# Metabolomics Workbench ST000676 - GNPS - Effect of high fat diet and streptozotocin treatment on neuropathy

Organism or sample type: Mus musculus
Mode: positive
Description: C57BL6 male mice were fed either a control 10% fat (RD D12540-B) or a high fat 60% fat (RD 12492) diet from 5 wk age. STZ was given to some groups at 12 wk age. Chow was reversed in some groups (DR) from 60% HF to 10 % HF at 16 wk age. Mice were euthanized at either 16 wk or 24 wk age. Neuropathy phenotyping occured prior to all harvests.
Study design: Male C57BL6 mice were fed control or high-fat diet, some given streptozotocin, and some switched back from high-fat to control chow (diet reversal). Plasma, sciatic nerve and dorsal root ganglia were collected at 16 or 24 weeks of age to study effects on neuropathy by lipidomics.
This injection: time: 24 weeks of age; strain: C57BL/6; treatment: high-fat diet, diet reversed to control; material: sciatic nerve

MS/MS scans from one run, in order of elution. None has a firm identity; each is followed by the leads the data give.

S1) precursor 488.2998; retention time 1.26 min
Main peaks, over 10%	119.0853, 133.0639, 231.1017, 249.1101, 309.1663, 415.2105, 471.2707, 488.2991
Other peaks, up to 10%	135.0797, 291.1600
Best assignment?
Best ion formula, uncertain: C28H42NO6+. (p = 0.89).
Peaks:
- m/z 488.2991 C28H42NO6+ precursor
- m/z 471.2707 C28H39O6+ (NH3 lost)
- m/z 415.2105 C24H31O6+ (C4H11N lost)
- m/z 291.1600 C17H23O4+
- m/z 231.1017 C14H15O3+
- m/z 135.0797 C9H11O+
- m/z 133.0639 C9H9O+
- m/z 119.0853 C9H11+

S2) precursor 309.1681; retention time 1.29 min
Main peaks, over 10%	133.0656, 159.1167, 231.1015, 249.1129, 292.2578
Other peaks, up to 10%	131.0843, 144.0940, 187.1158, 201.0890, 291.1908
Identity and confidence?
Best ion formula, uncertain: C17H25O5+. A better scan would help confirm this. (p = 0.69).
Peaks:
- m/z 249.1129 C14H17O4+ (C3H8O lost)
- m/z 231.1015 C14H15O3+ (C3H10O2 lost)
- m/z 159.1167 C12H15+

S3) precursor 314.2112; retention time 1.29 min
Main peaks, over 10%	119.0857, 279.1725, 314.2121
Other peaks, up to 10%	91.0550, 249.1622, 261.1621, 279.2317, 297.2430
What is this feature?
Likely formula C20H24O2 ([M+NH4]+, ion C20H28NO2+). (p = 0.79).
Peaks:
- m/z 314.2121 C20H28NO2+ precursor
- m/z 279.1725 C20H23O+ (H2O + NH3 lost)
- m/z 261.1621 C20H21+ (2 H2O + NH3 lost)
- m/z 249.1622 C19H21+ (CH7NO2 lost)
- m/z 119.0857 C9H11+
- m/z 91.0550 C7H7+

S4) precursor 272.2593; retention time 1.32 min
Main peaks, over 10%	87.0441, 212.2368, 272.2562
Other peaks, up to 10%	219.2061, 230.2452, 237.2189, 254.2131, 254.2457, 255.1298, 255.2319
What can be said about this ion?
Best ion formula, uncertain: C16H34NO2+. A better scan would help confirm this. (p = 0.71).
Peaks:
- m/z 272.2562 C16H34NO2+ precursor
- m/z 255.2319 C16H31O2+ (NH3 lost)
- m/z 212.2368 C14H30N+ (C2H4O2 lost)
- m/z 87.0441 C4H7O2+
Possible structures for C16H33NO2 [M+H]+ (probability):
- N-dodecyl-N-(2-hydroxyethyl)acetamide, CCCCCCCCCCCCN(CCO)C(C)=O: 0.40
- none of these: 0.60

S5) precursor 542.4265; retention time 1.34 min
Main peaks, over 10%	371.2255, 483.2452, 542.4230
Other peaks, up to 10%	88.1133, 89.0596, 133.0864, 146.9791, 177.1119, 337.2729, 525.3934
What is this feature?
Best ion formula, uncertain: C27H60NO9+. A better scan would help confirm this.

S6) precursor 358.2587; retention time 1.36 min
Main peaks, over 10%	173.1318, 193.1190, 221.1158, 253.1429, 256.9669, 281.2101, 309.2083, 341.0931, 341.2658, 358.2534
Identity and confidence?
Best ion formula, uncertain: C19H36NO5+. This spectrum alone may not be enough to confirm it.

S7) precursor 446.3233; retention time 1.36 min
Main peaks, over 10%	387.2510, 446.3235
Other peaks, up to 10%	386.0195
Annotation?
Tentatively the lipid CAR 18:2 (C25H45NO4, [M+Na]+). A better scan would help confirm this. (p = 0.68).
Peaks:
- m/z 446.3235 C25H45NNaO4+ precursor
- m/z 387.2510 C22H36NaO4+ (C3H9N lost)

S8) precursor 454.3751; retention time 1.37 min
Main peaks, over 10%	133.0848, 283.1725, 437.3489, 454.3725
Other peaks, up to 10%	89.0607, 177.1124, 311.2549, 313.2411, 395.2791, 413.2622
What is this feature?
Best ion formula, uncertain: C23H52NO7+. A better scan would help confirm this.

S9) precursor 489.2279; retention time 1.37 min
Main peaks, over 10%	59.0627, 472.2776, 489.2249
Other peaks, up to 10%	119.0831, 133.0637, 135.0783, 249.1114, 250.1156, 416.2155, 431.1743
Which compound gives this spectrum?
No annotation.

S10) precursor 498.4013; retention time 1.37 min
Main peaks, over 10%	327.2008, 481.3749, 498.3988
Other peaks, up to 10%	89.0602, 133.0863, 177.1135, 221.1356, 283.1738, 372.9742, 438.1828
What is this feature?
Likely formula C25H52O8 ([M+NH4]+, ion C25H56NO8+). (p = 0.97).
Peaks:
- m/z 498.3988 C25H56NO8+ precursor
- m/z 481.3749 C25H53O8+ (NH3 lost)
- m/z 327.2008 C14H31O8+
- m/z 283.1738 C12H27O7+
- m/z 177.1135 C11H15NO+•
- m/z 133.0863 C6H13O3+
- m/z 89.0602 C4H9O2+
Possible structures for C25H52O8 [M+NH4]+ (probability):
- CCCCCCCCCCCOCCOCCOCCOCCOCCOCCOCCO: 0.30
- CCCCCCCCCC(C)OCCOCCOCCOCCOCCOCCOCCO (in silico): 0.06
- none of these: 0.64

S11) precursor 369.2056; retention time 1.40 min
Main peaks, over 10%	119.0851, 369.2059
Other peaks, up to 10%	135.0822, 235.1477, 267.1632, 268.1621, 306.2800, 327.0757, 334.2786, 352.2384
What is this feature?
Best ion formula, uncertain: C23H29O4+. A better scan would help confirm this. (p = 0.79).
Peaks:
- m/z 369.2059 C23H29O4+ precursor
- m/z 235.1477 C18H19+
- m/z 119.0851 C9H11+

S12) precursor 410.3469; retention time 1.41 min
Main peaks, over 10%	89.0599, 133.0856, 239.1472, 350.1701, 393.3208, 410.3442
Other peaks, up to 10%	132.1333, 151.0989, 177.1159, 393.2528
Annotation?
[M+NH4]+ of C21H44O6; a weak lead is 2-[2-[2-[2-(2-undecoxyethoxy)ethoxy]ethoxy]ethoxy]ethanol, CCCCCCCCCCCOCCOCCOCCOCCOCCO or something close to it. (p = 0.55).
Peaks:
- m/z 410.3442 C21H48NO6+ precursor
- m/z 393.3208 C21H45O6+ (NH3 lost)
- m/z 239.1472 C10H23O6+
Possible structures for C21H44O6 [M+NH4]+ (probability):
- 2-[2-[2-[2-(2-undecoxyethoxy)ethoxy]ethoxy]ethoxy]ethanol, CCCCCCCCCCCOCCOCCOCCOCCOCCO: 0.55
- CCCCCCCCCC(C)OCCOCCOCCOCCOCCO: 0.06
- CCCCCCCC(C)CCOCCOCCOCCOCCOCCO: 0.05
- CCCCCCCCC(C)COCCOCCOCCOCCOCCO: 0.05
- none of these: 0.29

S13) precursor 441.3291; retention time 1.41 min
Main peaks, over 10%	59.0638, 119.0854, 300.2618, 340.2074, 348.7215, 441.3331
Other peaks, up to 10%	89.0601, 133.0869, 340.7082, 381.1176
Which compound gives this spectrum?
Small ions: 119.0854 C9H11+, 89.0601 C4H9O2+.

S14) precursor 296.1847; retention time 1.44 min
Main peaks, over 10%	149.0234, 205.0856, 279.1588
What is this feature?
[M+NH4]+ of C16H22O4; a weak lead is Dibutyl phthalate, CCCCOC(=O)c1ccccc1C(=O)OCCCC or something close to it. (p = 0.53).
Peaks:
- m/z 279.1588 C16H23O4+ (NH3 lost)
- m/z 149.0234 C8H5O3+
Possible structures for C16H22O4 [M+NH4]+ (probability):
- Dibutyl phthalate, CCCCOC(=O)c1ccccc1C(=O)OCCCC: 0.53
- Diisobutyl phthalate, CC(C)COC(=O)c1ccccc1C(=O)OCC(C)C: 0.03
- none of these: 0.44

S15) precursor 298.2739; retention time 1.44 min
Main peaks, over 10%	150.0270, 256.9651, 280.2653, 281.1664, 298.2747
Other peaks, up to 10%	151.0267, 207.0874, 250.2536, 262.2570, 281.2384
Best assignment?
Best ion formula, uncertain: C18H36NO2+. A better scan would help confirm this.

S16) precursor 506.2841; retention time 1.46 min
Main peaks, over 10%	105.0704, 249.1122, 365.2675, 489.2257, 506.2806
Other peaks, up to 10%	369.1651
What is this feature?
Precursor loses C2H8NO4P to 365.2675. Small ions: 105.0704 C8H9+.

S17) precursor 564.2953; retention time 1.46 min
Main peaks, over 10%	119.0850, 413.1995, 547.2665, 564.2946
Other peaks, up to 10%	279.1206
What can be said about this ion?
Best ion formula, uncertain: C33H42NO7+. (p = 0.57).
Peaks:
- m/z 564.2946 C33H42NO7+ precursor
- m/z 547.2665 C33H39O7+ (NH3 lost)
- m/z 413.1995 C27H27NO3+•
- m/z 279.1206 C15H19O5+
- m/z 119.0850 C9H11+

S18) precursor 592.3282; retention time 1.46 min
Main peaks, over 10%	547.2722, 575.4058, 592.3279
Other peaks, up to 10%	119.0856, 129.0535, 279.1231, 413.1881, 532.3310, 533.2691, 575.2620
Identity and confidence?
Precursor loses C2H7N to 547.2722. Small ions: 119.0856 C9H11+.

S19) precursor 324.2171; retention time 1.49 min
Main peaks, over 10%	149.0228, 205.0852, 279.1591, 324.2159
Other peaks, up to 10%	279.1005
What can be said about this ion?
Likely formula C18H26O4 ([M+NH4]+, ion C18H30NO4+). A better scan would help confirm this. (p = 0.76).
Peaks:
- m/z 324.2159 C18H30NO4+ precursor
- m/z 279.1591 C16H23O4+ (C2H7N lost)
- m/z 149.0228 C8H5O3+
Possible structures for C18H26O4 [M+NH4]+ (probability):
- 1-O-butyl 4-O-hexyl benzene-1,4-dicarboxylate, CCCCCCOC(=O)c1ccc(C(=O)OCCCC)cc1: 0.09
- 1-O-butyl 2-O-hexyl benzene-1,2-dicarboxylate, CCCCCCOC(=O)c1ccccc1C(=O)OCCCC: 0.05
- 1-O-butyl 3-O-hexyl benzene-1,3-dicarboxylate, CCCCCCOC(=O)c1cccc(C(=O)OCCCC)c1: 0.03
- none of these: 0.83

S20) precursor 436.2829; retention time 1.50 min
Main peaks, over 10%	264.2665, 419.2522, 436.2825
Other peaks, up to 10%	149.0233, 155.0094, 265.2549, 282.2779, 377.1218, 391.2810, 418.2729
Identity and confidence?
The ion is C21H43NO6P+. A better scan would help confirm this.

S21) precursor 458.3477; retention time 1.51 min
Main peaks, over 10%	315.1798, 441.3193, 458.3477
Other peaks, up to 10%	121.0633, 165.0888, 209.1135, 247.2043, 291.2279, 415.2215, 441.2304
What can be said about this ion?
Best ion formula, uncertain: C25H48NO6+. A better scan would help confirm this. (p = 0.63).
Peaks:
- m/z 458.3477 C25H48NO6+ precursor
- m/z 441.3193 C25H45O6+ (NH3 lost)
- m/z 315.1798 C16H27O6+
- m/z 247.2043 C17H27O+
Possible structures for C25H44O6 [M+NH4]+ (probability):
- CCCCCCCCCc1ccc(OCCOCCOCCOCCOCCO)cc1: 0.10
- CCCCCCC(C)(C)c1ccc(OCCOCCOCCOCCOCCO)cc1: 0.03
- none of these: 0.87

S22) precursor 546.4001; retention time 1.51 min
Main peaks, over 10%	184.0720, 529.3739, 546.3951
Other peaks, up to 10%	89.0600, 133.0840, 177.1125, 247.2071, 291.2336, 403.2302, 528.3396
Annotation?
Precursor loses NH3 to 529.3739. Small ions: 89.0600 C4H9O2+.

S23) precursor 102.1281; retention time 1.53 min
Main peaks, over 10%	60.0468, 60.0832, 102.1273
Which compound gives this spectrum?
Best ion formula, uncertain: C6H16N+.

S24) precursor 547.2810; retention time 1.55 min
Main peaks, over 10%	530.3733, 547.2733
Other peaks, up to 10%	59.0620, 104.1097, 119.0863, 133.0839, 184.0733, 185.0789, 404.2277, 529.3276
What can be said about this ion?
Small ions: 119.0863 C9H11+.

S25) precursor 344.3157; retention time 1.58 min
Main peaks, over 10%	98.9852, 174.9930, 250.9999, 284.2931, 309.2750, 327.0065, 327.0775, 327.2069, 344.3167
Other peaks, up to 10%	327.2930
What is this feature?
Likely formula C20H41NO3 ([M+H]+, ion C20H42NO3+).

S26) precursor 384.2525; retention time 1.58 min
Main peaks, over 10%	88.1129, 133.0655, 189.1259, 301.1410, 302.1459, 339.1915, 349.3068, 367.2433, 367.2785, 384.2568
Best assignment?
Best ion formula, uncertain: C24H34NO3+. A better scan would help confirm this.

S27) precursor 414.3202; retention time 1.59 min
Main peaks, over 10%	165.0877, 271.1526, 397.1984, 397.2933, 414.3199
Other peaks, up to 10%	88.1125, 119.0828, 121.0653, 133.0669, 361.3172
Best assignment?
[M+NH4]+ of C23H40O5; a weak lead is CCCCCCC(C)(C)c1ccc(OCCOCCOCCOCCO)cc1 or something close to it. (p = 0.51).
Peaks:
- m/z 414.3199 C23H44NO5+ precursor
- m/z 397.2933 C23H41O5+ (NH3 lost)
- m/z 271.1526 C14H23O5+
- m/z 121.0653 C8H9O+
Possible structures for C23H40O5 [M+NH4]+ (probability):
- CCCCCCC(C)(C)c1ccc(OCCOCCOCCOCCO)cc1: 0.43
- nonoxynol 4, CCCCCCCCCc1ccc(OCCOCCOCCOCCO)cc1: 0.14
- CCCCCC(C)(CC)c1ccc(OCCOCCOCCOCCO)cc1: 0.03
- none of these: 0.40

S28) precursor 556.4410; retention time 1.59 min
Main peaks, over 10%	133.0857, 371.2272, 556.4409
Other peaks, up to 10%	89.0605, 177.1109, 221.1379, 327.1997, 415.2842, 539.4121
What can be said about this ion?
[M+NH4]+ of C28H58O9; probably Octaethylene glycol monododecyl ether, CCCCCCCCCCCCOCCOCCOCCOCCOCCOCCOCCOCCO or a near isomer. (p = 0.71).
Peaks:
- m/z 556.4409 C28H62NO9+ precursor
- m/z 539.4121 C28H59O9+ (NH3 lost)
- m/z 371.2272 C16H35O9+
- m/z 327.1997 C14H31O8+
- m/z 221.1379 C10H21O5+
- m/z 177.1109 C8H17O4+
- m/z 133.0857 C6H13O3+
- m/z 89.0605 C4H9O2+
Possible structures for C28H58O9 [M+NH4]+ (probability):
- Octaethylene glycol monododecyl ether, CCCCCCCCCCCCOCCOCCOCCOCCOCCOCCOCCOCCO: 0.71
- none of these: 0.29

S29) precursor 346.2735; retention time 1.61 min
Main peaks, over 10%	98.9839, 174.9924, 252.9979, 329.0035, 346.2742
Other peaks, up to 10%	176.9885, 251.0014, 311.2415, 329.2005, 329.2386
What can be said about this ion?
Best ion formula, uncertain: C22H36NO2+. A better scan would help confirm this.

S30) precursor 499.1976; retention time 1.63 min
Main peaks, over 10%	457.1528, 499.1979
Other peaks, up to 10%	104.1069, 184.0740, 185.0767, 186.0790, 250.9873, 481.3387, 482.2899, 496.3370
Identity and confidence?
Best ion formula, uncertain: C22H38NaO7P2+. This ion alone may not settle the call. (p = 0.73).
Peaks:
- m/z 499.1979 C22H38NaO7P2+ precursor
- m/z 457.1528 C19H32NaO7P2+ (C3H6 lost)

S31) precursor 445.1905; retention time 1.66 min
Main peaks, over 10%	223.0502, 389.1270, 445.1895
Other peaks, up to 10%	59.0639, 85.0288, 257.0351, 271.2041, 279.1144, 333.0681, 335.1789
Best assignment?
Precursor loses C4H8 to 389.1270. Small ions: 85.0288 C4H5O2+.

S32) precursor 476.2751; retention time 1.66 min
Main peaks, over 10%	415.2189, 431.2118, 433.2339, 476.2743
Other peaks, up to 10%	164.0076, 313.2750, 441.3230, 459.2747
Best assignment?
Tentatively the lipid LPE 16:0 (C21H44NO7P, [M+Na]+). (p = 0.66).
Peaks:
- m/z 476.2743 C21H44NNaO7P+ precursor
- m/z 433.2339 C19H39NaO7P+ (C2H5N lost)
- m/z 415.2189 C19H37NaO6P+ (C2H7NO lost)
- m/z 313.2750 C19H37O3+
- m/z 164.0076 C2H8NNaO4P+

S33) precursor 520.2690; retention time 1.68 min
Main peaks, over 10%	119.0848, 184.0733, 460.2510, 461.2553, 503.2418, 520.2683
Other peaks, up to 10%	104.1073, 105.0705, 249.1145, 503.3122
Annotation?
Best ion formula, uncertain: C31H38NO6+. (p = 0.58).
Peaks:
- m/z 520.2683 C31H38NO6+ precursor
- m/z 503.2418 C31H35O6+ (NH3 lost)
- m/z 461.2553 C29H35NO4+•
- m/z 184.0733 C9H12O4+•
- m/z 119.0848 C9H11+
- m/z 105.0705 C8H9+

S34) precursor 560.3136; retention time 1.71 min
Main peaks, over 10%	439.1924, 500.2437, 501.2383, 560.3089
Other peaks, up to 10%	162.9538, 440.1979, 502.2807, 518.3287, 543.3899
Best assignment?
Best ion formula, uncertain: C26H52KNO7P+. A better scan would help confirm this.
